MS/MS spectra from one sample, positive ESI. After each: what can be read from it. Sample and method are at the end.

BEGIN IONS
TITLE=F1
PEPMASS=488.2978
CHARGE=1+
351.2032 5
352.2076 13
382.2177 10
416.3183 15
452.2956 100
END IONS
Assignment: Best ion formula, uncertain: C28H42NO6+. A better scan would help confirm this. Some main peaks are unassigned, so the spectrum may be mixed. RT 1377 s.

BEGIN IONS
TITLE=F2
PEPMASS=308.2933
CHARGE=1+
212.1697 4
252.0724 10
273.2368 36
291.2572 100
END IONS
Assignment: Ion formula C20H38NO+; adduct and structure open. A better scan would help confirm this. RT 1380 s.

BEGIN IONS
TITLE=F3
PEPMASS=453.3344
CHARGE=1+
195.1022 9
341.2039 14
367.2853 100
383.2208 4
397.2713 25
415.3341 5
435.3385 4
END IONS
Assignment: Best ion formula, uncertain: C30H45O3+. A better scan would help confirm this. Some main peaks are unassigned, so the spectrum may be mixed. RT 1384 s.

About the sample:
Sample origin: Homo sapiens
Acquired on: LTQ Orbitrap Velos
Preparation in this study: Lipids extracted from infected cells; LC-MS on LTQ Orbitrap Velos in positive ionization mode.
Run details: material: cells; method: lipidomics, positive ionization, LTQ Orbitrap Velos; strain: 2B4; dose: MOI 5; time: 24 h post-infection; treatment: mock infection
Project: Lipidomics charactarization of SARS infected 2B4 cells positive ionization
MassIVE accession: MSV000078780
